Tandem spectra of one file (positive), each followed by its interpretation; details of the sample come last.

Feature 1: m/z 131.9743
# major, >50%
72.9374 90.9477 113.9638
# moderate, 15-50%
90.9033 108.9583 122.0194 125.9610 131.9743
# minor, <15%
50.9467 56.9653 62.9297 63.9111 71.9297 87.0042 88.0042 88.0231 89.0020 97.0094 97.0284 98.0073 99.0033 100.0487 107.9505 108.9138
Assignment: Likely inorganic or metal-containing ion. Retention time: 184 s.

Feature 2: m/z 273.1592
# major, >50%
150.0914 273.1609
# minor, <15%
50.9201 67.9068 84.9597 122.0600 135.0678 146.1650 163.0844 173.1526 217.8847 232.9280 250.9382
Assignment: Ranked ion formulas (unconfirmed): C16H21N2O2+ (score 0.13, explains 40%). Retention time: 187 s.

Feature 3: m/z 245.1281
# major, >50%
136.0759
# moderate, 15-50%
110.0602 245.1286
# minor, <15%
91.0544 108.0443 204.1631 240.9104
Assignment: Likely formula C14H16N2O2 ([M+H]+, ion C14H17N2O2+). Retention time: 211 s.
Peaks: 91.0544: C7H7+; 108.0443: C6H6NO+; 110.0602: C6H8NO+; 136.0759: C8H10NO+; 245.1286: precursor
Ranked candidates for C14H16N2O2 [M+H]+: 2-[2-(2-aminophenoxy)ethoxy]aniline, Nc1ccccc1OCCOc1ccccc1N 0.43; other 0.57

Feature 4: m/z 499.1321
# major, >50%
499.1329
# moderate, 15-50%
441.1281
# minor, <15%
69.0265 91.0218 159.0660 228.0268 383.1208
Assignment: Tentatively BAPTA, O=C(O)CN(CC(=O)O)c1ccccc1OCCOc1ccccc1N(CC(=O)O)CC(=O)O (C22H24N2O10, [M+Na]+). Retention time: 212 s.
Peaks: 159.0660: C7H11O4+; 228.0268: C10H7NNaO4+; 383.1208: C18H20N2NaO6+; 499.1329: precursor
Ranked candidates for C22H24N2O10 [M+Na]+: BAPTA, O=C(O)CN(CC(=O)O)c1ccccc1OCCOc1ccccc1N(CC(=O)O)CC(=O)O 0.64; COc1cc(-c2ccc(N(CC(=O)O)CC(=O)O)c(OC)c2)ccc1N(CC(=O)O)CC(=O)O 0.09; other 0.27

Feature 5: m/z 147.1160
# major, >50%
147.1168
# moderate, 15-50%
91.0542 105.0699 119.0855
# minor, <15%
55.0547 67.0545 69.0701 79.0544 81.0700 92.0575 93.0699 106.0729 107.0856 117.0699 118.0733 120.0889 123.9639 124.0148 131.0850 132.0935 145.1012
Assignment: Precursor loses C2H4 to 119.0855, C3H6 to 105.0699, C4H8 to 91.0542. Retention time: 289 s.

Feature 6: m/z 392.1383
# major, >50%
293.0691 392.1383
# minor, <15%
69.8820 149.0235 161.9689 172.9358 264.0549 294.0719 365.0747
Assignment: Ion formula probably C20H20FN3NaO3+. This ion alone may not settle the call. Retention time: 329 s.
Peaks: 149.0235: C8H5O3+; 392.1383: precursor

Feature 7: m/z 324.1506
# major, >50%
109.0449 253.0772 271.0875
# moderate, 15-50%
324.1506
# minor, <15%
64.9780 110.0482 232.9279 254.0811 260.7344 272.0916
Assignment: Likely formula C19H18FN3O ([M+H]+, ion C19H19FN3O+). Retention time: 329 s.
Peaks: 109.0449: C7H6F+; 253.0772: C15H10FN2O+ (C4H9N lost); 324.1506: precursor

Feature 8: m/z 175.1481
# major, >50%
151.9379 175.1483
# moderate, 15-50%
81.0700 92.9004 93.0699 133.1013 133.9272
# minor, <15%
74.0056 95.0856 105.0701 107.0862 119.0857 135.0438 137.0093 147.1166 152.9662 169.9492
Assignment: Ion formula C13H19+; adduct and structure open. Retention time: 342 s.

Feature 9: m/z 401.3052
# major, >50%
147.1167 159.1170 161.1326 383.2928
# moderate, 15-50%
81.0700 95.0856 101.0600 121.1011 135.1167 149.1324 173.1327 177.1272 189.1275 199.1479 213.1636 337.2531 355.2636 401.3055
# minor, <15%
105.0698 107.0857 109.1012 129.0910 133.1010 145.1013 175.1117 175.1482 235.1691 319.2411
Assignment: Ion formula C26H41O3+; adduct and structure open. Retention time: 359 s.
Peaks: 81.0700: C6H9+; 95.0856: C7H11+; 101.0600: C5H9O2+; 105.0698: C8H9+; 107.0857: C8H11+; 109.1012: C8H13+; 121.1011: C9H13+; 129.0910: C7H13O2+; 133.1010: C10H13+; 135.1167: C10H15+; 145.1013: C11H13+; 147.1167: C11H15+; 149.1324: C11H17+; 159.1170: C12H15+; 161.1326: C12H17+; 173.1327: C13H17+; 175.1117: C12H15O+; 175.1482: C13H19+; 177.1272: C12H17O+; 189.1275: C13H17O+; 199.1479: C15H19+; 213.1636: C16H21+; 235.1691: C15H23O2+; 319.2411: C24H31+ (C2H10O3 lost); 337.2531: C24H33O+ (C2H8O2 lost); 355.2636: C24H35O2+ (C2H6O lost); 401.3055: precursor

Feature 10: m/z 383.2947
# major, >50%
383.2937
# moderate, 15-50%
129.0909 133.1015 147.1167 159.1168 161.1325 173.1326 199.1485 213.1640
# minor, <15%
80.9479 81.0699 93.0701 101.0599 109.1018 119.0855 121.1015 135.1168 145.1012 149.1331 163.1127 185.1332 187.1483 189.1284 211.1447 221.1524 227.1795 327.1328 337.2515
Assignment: Likely formula C26H42O4 ([M+H-2H2O]+, ion C26H39O2+). Retention time: 359 s.
Peaks: 81.0699: C6H9+; 93.0701: C7H9+; 101.0599: C5H9O2+; 109.1018: C8H13+; 119.0855: C9H11+; 121.1015: C9H13+; 129.0909: C7H13O2+; 133.1015: C10H13+; 135.1168: C10H15+; 145.1012: C11H13+; 147.1167: C11H15+; 149.1331: C11H17+; 159.1168: C12H15+; 161.1325: C12H17+; 163.1127: C11H15O+; 173.1326: C13H17+; 185.1332: C14H17+; 187.1483: C14H19+; 199.1485: C15H19+; 213.1640: C16H21+; 227.1795: C17H23+; 383.2937: precursor
Ranked candidates for C26H42O4 [M+H-2H2O]+: CCOC(=O)CCC(C)C1CCC2C3C(O)CC4=CC(O)CCC4(C)C3CCC12C (in silico) 0.15; other 0.85

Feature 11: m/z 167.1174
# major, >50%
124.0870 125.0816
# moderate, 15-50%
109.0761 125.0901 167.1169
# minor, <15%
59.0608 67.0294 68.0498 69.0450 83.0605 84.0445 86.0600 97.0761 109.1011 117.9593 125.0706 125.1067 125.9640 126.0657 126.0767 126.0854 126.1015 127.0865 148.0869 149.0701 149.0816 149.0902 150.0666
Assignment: Precursor loses C3H6 to 125.0706. Retention time: 708 s.

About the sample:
MS platform: Q Exactive
Run type: standard
Method: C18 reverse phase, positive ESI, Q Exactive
Study: ONR Primary Bile acids
